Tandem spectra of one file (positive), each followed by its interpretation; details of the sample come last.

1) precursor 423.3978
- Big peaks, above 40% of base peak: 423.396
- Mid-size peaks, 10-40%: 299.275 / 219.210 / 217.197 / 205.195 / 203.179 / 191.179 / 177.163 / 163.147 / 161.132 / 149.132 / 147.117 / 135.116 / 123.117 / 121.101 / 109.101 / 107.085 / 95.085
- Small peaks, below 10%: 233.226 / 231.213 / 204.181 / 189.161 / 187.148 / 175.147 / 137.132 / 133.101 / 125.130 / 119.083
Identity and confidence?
Best ion formula, uncertain: C31H51+. (p = 0.81). RT = 1120 s

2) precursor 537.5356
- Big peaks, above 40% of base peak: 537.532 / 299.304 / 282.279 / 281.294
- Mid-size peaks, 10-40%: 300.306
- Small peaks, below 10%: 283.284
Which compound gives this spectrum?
[M+H]+ of C34H68N2O2; a weak lead is N-[2-(hexadecanoylamino)ethyl]hexadecanamide, CCCCCCCCCCCCCCCC(=O)NCCNC(=O)CCCCCCCCCCCCCCC or something close to it. Class: Fatty Acyls. (p = 0.66). RT = 1102 s.
Candidates for C34H68N2O2 [M+H]+, with the chance of each: N-[2-(hexadecanoylamino)ethyl]hexadecanamide, CCCCCCCCCCCCCCCC(=O)NCCNC(=O)CCCCCCCCCCCCCCC, p=0.66 | something else, p=0.34

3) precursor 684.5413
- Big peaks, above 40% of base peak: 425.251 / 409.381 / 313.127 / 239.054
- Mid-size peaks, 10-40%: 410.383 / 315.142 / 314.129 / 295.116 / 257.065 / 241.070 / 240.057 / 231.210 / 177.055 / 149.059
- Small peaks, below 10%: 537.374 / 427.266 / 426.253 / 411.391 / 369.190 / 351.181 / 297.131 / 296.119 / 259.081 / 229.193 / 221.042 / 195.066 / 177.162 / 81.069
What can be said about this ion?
Best ion formula, uncertain: C39H74NO8+. (p = 0.65). RT = 1105 s

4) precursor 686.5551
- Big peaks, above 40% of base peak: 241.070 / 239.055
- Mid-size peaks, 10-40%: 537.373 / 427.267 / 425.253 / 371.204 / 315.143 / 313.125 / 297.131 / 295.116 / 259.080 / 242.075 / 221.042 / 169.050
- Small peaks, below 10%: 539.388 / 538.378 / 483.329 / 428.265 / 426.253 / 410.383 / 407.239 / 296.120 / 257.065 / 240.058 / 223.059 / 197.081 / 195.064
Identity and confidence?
Best ion formula, uncertain: C39H76NO8+. (p = 0.59). RT = 1119 s

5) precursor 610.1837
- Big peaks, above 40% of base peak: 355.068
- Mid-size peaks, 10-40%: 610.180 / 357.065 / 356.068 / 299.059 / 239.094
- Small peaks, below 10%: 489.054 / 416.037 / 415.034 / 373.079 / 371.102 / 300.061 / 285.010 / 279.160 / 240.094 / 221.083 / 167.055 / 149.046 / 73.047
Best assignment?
Likely siloxane background ion. (p = 0.95). RT = 1135 s

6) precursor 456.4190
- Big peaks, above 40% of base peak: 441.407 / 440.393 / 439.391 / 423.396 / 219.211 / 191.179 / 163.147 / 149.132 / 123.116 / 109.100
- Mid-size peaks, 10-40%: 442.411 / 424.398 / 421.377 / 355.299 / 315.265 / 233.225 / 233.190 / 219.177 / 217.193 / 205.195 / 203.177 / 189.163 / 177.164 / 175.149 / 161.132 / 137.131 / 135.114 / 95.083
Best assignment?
C31H54NO+; most likely C31H50O as [M+NH4]+. No structure assigned. (p = 0.88). RT = 1083 s

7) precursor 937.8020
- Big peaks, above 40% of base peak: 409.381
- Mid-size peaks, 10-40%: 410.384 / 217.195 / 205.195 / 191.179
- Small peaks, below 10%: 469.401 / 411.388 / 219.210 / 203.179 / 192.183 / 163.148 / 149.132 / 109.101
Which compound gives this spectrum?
Best ion formula, uncertain: C64H105O4+. (p = 0.53). RT = 1138 s.
Candidates for C32H52O2 [2M+H]+, with the chance of each: CC(=O)OC1CCC2(C)C(CCC3(C)C2CC=C2C4C(C)C(C)CCC4(C)CCC23C)C1(C)C, p=0.09 | beta-amyrin acetate, CC(=O)OC1CCC2(C)C(CCC3(C)C2CC=C2C4CC(C)(C)CCC4(C)CCC23C)C1(C)C, p=0.06 | something else, p=0.85

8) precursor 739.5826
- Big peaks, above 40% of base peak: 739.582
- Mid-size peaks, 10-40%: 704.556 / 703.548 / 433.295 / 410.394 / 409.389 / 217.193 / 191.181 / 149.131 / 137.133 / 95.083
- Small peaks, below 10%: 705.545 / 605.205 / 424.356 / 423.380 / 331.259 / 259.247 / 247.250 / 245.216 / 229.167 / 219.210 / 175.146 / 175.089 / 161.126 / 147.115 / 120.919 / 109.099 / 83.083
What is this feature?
Best ion formula, uncertain: C42H79N2O8+. Another ion of the same compound would help confirm this. (p = 0.81). RT = 1139 s

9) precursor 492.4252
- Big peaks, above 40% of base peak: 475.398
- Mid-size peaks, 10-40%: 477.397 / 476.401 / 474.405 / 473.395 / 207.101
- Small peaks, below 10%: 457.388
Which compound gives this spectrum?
Candidate ion formulas, none certain: C27H58NO6+ (score 0.81, explains 69%). If right, neutral C27H54O6, [M+NH4]+. Neutral losses: NH3 to 475.398. RT = 1104 s

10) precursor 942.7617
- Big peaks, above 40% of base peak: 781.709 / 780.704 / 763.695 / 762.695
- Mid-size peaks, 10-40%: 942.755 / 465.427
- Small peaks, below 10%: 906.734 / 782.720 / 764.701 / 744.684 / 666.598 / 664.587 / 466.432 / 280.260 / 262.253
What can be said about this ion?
Tentatively the lipid HexCer 48:2;O5 (C54H103NO11, [M+H]+). (p = 0.51). RT = 1118 s

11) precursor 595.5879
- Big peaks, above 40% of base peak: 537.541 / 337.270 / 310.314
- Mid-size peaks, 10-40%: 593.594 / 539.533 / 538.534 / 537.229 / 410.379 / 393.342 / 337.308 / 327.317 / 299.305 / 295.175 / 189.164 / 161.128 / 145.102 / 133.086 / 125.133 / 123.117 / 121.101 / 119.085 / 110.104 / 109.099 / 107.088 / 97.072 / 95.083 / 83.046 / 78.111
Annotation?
By mass alone: 125.133 C9H17+. RT = 1103 s

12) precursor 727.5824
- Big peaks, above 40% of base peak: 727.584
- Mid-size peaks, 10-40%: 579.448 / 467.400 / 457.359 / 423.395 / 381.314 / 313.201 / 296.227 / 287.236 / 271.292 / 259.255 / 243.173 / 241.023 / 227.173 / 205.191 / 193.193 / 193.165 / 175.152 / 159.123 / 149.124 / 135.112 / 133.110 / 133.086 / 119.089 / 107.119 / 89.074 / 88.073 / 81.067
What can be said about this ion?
Best ion formula, uncertain: C46H79O6+. Another ion of the same compound would help confirm this. Some main peaks are unassigned, so the spectrum may be mixed. RT = 1116 s

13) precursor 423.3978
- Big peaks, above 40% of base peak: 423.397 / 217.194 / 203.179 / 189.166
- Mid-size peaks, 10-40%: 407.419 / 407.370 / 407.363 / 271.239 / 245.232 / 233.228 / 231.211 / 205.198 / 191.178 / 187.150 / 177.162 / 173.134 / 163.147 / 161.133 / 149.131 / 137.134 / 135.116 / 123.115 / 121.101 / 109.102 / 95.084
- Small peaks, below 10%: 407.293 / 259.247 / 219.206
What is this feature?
Best ion formula, uncertain: C31H51+. (p = 0.80). RT = 1089 s

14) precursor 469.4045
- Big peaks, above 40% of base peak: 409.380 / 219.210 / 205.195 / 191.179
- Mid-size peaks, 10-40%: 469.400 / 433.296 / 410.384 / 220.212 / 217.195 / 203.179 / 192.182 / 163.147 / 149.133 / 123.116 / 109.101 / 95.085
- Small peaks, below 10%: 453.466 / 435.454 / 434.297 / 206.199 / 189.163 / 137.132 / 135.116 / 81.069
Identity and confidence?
C32H53O2+; most likely C32H52O2 as [M+H]+. No structure assigned. Class: Prenol lipids. (p = 0.75). RT = 1107 s.
Candidates for C32H52O2 [M+H]+, with the chance of each: beta-amyrin acetate, CC(=O)OC1CCC2(C)C(CCC3(C)C2CC=C2C4CC(C)(C)CCC4(C)CCC23C)C1(C)C, p=0.07 | CC(=O)OC1CCC2(C)C(CCC3(C)C2CC=C2C4C(C)C(C)CCC4(C)CCC23C)C1(C)C, p=0.07 | something else, p=0.86

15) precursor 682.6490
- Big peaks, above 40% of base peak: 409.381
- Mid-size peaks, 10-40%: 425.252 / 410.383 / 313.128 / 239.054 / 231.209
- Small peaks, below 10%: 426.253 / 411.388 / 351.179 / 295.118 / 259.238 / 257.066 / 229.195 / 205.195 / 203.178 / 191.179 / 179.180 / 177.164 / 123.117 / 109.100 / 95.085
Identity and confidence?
C46H84NO2+; most likely C46H80O2 as [M+NH4]+. No structure assigned. (p = 0.81). RT = 1102 s

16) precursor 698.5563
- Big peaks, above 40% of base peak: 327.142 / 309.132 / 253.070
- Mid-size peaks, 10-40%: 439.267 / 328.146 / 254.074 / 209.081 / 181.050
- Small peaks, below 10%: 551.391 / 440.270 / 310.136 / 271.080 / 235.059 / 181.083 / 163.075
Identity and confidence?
C40H76NO8+; most likely C40H72O8 as [M+NH4]+. No structure assigned. (p = 0.85). RT = 1133 s

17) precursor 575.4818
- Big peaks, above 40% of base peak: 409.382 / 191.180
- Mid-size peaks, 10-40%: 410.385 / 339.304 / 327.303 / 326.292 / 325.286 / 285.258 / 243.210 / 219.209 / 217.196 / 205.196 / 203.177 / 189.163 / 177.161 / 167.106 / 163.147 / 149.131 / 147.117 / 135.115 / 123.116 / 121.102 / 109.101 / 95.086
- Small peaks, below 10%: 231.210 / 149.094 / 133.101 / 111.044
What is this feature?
C40H63O2+; most likely C40H62O2 as [M+H]+. No structure assigned. This scan alone may not settle the call. (p = 0.77). RT = 1110 s

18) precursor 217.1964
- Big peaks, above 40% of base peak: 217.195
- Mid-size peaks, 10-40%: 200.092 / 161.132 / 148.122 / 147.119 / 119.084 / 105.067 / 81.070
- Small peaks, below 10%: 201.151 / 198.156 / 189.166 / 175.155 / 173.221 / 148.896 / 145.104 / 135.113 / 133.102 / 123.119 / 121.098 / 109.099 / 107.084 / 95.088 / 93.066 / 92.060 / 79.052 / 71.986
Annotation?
Best ion formula, uncertain: C16H25+. RT = 1149 s

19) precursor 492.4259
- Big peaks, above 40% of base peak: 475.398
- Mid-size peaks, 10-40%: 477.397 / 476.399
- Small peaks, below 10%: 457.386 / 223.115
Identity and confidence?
Candidate ion formulas, none certain: C27H58NO6+ (score 0.81, explains 89%). Neutral losses: NH3 to 475.398. RT = 1084 s

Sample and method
Source: Euphorbia weberbaueri
Mass spectrometer: Maxis II q-TOF
Study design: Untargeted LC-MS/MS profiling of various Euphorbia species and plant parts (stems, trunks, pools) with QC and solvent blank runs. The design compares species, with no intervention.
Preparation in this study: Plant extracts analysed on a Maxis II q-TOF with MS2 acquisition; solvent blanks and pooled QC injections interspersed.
Project: Various plant parts
